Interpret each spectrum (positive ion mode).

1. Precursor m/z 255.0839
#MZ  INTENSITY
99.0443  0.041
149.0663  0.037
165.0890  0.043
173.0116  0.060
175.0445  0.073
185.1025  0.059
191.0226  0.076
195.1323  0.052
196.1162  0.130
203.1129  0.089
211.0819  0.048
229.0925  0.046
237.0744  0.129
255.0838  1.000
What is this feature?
Best ion formula, uncertain: C10H16NaO6+. This ion alone may not settle the call. RT = 0.5 min

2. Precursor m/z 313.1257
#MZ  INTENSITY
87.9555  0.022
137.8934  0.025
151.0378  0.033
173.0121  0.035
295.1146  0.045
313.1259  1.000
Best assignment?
Best ion formula, uncertain: C13H22NaO7+. This ion alone may not settle the call. RT = 0.5 min

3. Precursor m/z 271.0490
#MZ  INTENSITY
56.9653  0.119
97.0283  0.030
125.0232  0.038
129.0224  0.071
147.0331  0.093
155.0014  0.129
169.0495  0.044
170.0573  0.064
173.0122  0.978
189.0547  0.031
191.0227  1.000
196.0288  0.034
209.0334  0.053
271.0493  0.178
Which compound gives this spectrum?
Reads as metal adduct ion. Confidence 0.67. RT = 0.5 min

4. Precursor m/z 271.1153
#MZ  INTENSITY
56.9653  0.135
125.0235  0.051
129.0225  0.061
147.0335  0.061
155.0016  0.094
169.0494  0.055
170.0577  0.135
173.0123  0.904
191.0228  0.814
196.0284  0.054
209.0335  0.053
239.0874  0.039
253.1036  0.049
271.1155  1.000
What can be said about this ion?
Best ion formula, uncertain: C11H20NaO6+. This ion alone may not settle the call. Some main peaks are unassigned, so the spectrum may be mixed. RT = 0.5 min

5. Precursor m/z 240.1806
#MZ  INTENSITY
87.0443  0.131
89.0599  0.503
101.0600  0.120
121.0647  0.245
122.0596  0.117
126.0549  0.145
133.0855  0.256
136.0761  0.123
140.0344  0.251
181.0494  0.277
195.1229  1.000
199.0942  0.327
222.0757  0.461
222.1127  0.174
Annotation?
The ion is C10H26NO5+. A better scan would help confirm this. RT = 0.5 min

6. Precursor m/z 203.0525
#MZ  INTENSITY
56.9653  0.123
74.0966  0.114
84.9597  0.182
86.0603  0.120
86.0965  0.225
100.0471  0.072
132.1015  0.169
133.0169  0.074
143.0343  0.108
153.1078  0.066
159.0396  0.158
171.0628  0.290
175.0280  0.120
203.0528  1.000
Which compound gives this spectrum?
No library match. Formula: undetermined. RT = 0.5 min

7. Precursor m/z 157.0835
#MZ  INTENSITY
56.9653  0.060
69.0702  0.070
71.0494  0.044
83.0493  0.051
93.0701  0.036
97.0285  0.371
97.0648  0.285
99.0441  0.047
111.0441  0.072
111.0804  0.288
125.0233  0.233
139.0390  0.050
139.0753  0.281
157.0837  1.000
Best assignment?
Best ion formula, uncertain: C6H14NaO3+. This spectrum alone may not be enough to confirm it. RT = 0.5 min

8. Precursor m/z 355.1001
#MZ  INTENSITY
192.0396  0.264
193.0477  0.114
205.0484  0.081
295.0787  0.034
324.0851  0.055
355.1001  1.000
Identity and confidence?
Ion C14H20NaO9+, likely [M+Na]+ of C14H20O9; structure open. Class: Organooxygen compounds. Confidence 0.81. RT = 0.5 min.
Peak formulas, by exact mass: 192.0396 C8H9NaO4+• | 193.0477 C8H10NaO4+ | 295.0787 C12H16NaO7+ (C2H4O2 lost) | 355.1001 precursor
Candidates for C14H20O9 [M+Na]+, with the chance of each: Koaburaside, COc1cc(OC2OC(CO)C(O)C(O)C2O)cc(OC)c1O: 0.24 | COc1ccc(O)c(OC2OC(CO)C(O)C(O)C2O)c1OC: 0.11 | COc1c(OC2OC(CO)C(O)C(O)C2O)ccc(CO)c1O: 0.07 | Leonuriside A, COc1cc(O)cc(OC)c1OC1OC(CO)C(O)C(O)C1O: 0.05 | none of these: 0.53

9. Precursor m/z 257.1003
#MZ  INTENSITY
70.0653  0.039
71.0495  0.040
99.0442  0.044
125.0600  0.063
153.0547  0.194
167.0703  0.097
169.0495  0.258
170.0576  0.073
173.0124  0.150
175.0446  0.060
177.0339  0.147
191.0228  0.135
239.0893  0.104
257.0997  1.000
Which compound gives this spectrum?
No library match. Formula: undetermined. Mass differences fit H2O to 239.0893. Low-mass fragments fit 169.0495 C8H9O4+, 153.0547 C8H9O3+, 99.0442 C5H7O2+, 71.0495 C4H7O+, 70.0653 C4H8N+. RT = 0.4 min

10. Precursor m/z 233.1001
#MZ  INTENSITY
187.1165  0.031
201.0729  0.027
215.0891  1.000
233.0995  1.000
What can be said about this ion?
Best ion formula, uncertain: C8H18NaO6+. A better scan would help confirm this. Confidence 0.80. RT = 0.4 min.
Peak formulas, by exact mass: 215.0891 C8H16NaO5+ (H2O lost) | 233.0995 precursor

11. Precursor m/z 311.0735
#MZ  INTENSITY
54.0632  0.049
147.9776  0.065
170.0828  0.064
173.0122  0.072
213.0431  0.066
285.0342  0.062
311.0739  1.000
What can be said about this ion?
Best ion formula, uncertain: C12H16NaO8+. A better scan would help confirm this. RT = 0.5 min

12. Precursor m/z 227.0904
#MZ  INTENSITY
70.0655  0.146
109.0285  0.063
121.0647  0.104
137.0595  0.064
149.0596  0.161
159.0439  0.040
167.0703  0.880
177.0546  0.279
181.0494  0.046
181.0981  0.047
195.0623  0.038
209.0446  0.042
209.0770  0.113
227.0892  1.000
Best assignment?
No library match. Formula: undetermined. Mass differences fit C2H4O2 to 167.0703. Low-mass fragments fit 167.0703 C9H11O3+, 121.0647 C8H9O+, 109.0285 C6H5O2+, 70.0655 C4H8N+. RT = 0.5 min

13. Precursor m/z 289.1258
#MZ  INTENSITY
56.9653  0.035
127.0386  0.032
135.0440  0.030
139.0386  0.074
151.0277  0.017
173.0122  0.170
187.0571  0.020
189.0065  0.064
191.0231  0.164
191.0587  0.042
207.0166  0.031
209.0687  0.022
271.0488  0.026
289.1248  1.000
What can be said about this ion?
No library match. Formula: undetermined. RT = 0.5 min

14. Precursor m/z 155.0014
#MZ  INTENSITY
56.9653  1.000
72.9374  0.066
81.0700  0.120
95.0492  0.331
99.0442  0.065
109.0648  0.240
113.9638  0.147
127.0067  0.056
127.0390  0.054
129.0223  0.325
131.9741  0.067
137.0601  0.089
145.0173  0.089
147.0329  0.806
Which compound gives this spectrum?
Reads as calcium adduct ion (CaC5H7O3+). Confidence 0.52. RT = 0.4 min

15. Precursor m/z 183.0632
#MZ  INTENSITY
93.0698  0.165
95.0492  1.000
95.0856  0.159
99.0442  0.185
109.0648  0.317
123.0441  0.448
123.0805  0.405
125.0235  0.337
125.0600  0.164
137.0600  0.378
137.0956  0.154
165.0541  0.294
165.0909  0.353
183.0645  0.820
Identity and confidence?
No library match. Formula: undetermined. Low-mass fragments fit 125.0235 C6H5O3+, 99.0442 C5H7O2+, 93.0698 C7H9+. RT = 0.5 min

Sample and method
Organism or sample type: Homo sapiens
Mass spectrometer: Q Exactive
Time: day 32
Extract: ethanol-water (9:1)
Clinical group: Staphylococcus aureus device infection
Treatment: bacteriophage therapy with antibiotics
Method: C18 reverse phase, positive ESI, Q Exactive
Material: feces swab
Data set: Bacteriophage
